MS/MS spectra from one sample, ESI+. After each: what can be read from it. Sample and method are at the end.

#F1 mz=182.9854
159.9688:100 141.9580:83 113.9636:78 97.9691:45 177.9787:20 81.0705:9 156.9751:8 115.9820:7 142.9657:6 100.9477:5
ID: Likely inorganic or metal-containing ion. Estimated probability 0.80. Elutes at 53 s.

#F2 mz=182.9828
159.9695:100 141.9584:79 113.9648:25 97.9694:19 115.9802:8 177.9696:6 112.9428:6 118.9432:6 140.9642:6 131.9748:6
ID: Likely inorganic or metal-containing ion. Estimated probability 0.80. Elutes at 72 s.

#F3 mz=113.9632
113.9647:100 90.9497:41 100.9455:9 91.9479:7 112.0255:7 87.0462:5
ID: Probably not a sample metabolite as such: iron adduct ion, FeC2H4NO+. This scan alone may not settle the call. Estimated probability 0.94. Elutes at 131 s.

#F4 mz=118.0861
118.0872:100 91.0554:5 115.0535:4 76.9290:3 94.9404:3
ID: Composition C5H12NO2+; not identified further. Elutes at 132 s.

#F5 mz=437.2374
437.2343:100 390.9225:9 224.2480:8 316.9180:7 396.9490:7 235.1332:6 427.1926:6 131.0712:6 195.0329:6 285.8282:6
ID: Best ion formula, uncertain: C18H38NaO10+. Another ion of the same compound would help confirm this. Elutes at 155 s.

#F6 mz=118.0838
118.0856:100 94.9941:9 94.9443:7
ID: Best ion formula, uncertain: C5H12NO2+. Elutes at 160 s.

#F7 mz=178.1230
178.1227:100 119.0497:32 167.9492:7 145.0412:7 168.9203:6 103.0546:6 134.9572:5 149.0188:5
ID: Best ion formula, uncertain: C11H16NO+. Estimated probability 0.73. Elutes at 224 s.
Assigned peaks: 178.1227: C11H16NO+ precursor | 119.0497: C8H7O+ | 103.0546: C8H7+

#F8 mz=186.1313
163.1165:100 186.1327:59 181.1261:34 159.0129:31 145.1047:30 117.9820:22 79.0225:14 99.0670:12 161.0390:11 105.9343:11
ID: No formula scored well. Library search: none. Elutes at 234 s.

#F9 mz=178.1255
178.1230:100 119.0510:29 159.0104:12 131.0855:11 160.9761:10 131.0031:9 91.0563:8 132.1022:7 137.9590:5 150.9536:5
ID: Neutral losses: C3H9N to 119.0510. No formula scored well. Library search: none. Elutes at 258 s.

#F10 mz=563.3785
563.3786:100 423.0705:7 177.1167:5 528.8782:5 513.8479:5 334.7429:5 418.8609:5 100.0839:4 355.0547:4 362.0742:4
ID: Best ion formula, uncertain: C27H56NaO10+. Another ion of the same compound would help confirm this. Elutes at 279 s.

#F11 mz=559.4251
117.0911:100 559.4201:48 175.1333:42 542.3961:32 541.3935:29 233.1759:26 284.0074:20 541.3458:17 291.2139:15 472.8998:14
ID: Neutral losses: NH3 to 542.3961. Small ions: 117.0911 C6H13O2+. No formula scored well. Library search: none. Elutes at 281 s.

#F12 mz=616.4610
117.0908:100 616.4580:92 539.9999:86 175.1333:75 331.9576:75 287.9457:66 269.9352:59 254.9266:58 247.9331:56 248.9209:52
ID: Best ion formula, uncertain: C30H66NO11+. This scan alone may not settle the call. Some main peaks are unassigned, so the spectrum may be mixed. Elutes at 298 s.

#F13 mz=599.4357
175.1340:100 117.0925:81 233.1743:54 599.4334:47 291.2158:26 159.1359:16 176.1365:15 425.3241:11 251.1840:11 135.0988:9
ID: Composition C30H63O11+; not identified further. This scan alone may not settle the call. Elutes at 298 s.

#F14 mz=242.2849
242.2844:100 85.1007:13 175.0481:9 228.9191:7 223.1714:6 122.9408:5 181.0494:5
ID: Composition C16H36N+; not identified further. Elutes at 301 s.

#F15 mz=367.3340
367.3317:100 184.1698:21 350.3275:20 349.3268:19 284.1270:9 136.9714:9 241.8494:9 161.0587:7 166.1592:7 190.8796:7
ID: Best ion formula, uncertain: C22H43N2O2+. This scan alone may not settle the call. Elutes at 305 s.

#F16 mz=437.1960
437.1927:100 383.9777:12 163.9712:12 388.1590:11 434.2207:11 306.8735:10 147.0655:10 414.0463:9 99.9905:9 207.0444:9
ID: Best ion formula, uncertain: C24H30NaO6+. This scan alone may not settle the call. Elutes at 311 s.

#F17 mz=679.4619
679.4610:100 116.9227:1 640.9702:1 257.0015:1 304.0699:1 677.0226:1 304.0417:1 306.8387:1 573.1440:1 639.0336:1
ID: Best ion formula, uncertain: C33H68NaO12+. Another ion of the same compound would help confirm this. Elutes at 315 s.

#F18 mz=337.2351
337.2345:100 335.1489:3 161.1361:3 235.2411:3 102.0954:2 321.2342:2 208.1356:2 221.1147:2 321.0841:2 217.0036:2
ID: Best ion formula, uncertain: C20H33O4+. This scan alone may not settle the call. Elutes at 327 s.

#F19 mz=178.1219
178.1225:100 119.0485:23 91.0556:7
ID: Composition C11H16NO+; not identified further. Estimated probability 1.00. Elutes at 330 s.
Assigned peaks: 178.1225: C11H16NO+ precursor | 119.0485: C8H7O+

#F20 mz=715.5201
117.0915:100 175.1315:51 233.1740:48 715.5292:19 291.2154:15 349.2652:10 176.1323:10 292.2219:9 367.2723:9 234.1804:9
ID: [M+H]+ of C36H74O13, probably PPG (12), CC(O)COC(C)COC(C)COC(C)COC(C)COC(C)COC(C)COC(C)COC(C)COC(C)COC(C)COC(C)CO. Class: Organooxygen compounds. This scan alone may not settle the call. Estimated probability 0.70. Elutes at 332 s.
Assigned peaks: 291.2154: C15H31O5+ | 233.1740: C12H25O4+ | 175.1315: C9H19O3+ | 117.0915: C6H13O2+
Structure candidates for C36H74O13 [M+H]+, most likely first: PPG (12), CC(O)COC(C)COC(C)COC(C)COC(C)COC(C)COC(C)COC(C)COC(C)COC(C)COC(C)COC(C)CO 0.70 | other 0.30

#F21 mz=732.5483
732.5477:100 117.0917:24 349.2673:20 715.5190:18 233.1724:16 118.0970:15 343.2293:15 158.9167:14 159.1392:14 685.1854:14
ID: Best ion formula, uncertain: C36H78NO13+. This scan alone may not settle the call. Elutes at 332 s.

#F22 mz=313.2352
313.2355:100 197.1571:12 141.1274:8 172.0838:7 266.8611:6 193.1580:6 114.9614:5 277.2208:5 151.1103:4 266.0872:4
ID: Best ion formula, uncertain: C18H33O4+. This scan alone may not settle the call. Elutes at 337 s.

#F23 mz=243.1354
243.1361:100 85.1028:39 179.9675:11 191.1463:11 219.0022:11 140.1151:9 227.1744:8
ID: Best ion formula, uncertain: C14H20NaO2+. This scan alone may not settle the call. Elutes at 339 s.

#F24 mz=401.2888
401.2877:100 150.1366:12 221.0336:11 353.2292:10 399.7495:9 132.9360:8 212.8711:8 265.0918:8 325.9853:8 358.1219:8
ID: Best ion formula, uncertain: C20H42NaO6+. Another ion of the same compound would help confirm this. Elutes at 339 s.

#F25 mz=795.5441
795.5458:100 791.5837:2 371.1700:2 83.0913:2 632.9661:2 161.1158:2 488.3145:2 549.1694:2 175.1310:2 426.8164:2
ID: Best ion formula, uncertain: C39H80NaO14+. Another ion of the same compound would help confirm this. Elutes at 347 s.

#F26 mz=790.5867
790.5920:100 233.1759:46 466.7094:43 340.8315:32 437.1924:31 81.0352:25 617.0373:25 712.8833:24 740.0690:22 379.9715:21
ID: Best ion formula, uncertain: C39H84NO14+. This scan alone may not settle the call. Some main peaks are unassigned, so the spectrum may be mixed. Elutes at 347 s.

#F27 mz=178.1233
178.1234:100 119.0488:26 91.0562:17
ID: Composition C11H16NO+; not identified further. Estimated probability 1.00. Elutes at 349 s.
Assigned peaks: 178.1234: C11H16NO+ precursor | 119.0488: C8H7O+
Structure candidates for C11H16NO [M]+, most likely first: trimethyl(phenacyl)azanium, C[N+](C)(C)CC(=O)c1ccccc1 0.28 | (2-formylphenyl)methyl-trimethylazanium, C[N+](C)(C)Cc1ccccc1C=O 0.18 | [(E)-2-(4-hydroxyphenyl)ethenyl]-trimethylazanium, C[N+](C)(C)C=Cc1ccc(O)cc1 0.13 | trimethyl-(4-methylbenzoyl)azanium, Cc1ccc(C(=O)[N+](C)(C)C)cc1 0.05 | other 0.36

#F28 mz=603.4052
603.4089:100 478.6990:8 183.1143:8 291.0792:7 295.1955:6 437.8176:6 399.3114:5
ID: Best ion formula, uncertain: C30H60NaO10+. Another ion of the same compound would help confirm this. Elutes at 354 s.

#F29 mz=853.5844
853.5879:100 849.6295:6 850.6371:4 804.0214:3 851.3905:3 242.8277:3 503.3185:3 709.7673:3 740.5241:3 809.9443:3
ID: Best ion formula, uncertain: C42H86NaO15+. Another ion of the same compound would help confirm this. Elutes at 361 s.

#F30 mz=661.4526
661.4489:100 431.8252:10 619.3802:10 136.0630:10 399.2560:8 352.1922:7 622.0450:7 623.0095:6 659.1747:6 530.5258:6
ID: Best ion formula, uncertain: C35H65O11+. This scan alone may not settle the call. Elutes at 371 s.

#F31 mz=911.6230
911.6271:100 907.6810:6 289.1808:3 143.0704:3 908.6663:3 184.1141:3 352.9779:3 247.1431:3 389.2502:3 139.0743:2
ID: Best ion formula, uncertain: C45H92NaO16+. Another ion of the same compound would help confirm this. Elutes at 376 s.

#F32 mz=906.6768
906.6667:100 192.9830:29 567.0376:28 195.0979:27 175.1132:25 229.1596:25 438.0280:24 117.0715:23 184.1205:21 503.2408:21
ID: Best ion formula, uncertain: C45H96NO16+. This scan alone may not settle the call. Elutes at 378 s.

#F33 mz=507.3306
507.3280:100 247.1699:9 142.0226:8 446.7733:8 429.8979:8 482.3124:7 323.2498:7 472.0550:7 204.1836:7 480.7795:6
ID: Composition C27H48NaO7+; not identified further. This scan alone may not settle the call. Elutes at 384 s.

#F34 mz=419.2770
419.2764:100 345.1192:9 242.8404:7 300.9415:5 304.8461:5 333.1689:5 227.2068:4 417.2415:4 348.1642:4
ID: Best ion formula, uncertain: C25H39O5+. This scan alone may not settle the call. Elutes at 385 s.

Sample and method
MS platform: maXis
Study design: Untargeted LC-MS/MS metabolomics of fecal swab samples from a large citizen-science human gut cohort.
Run type: blank
Title: AmericanGut3K dataset
Tags: Fecal
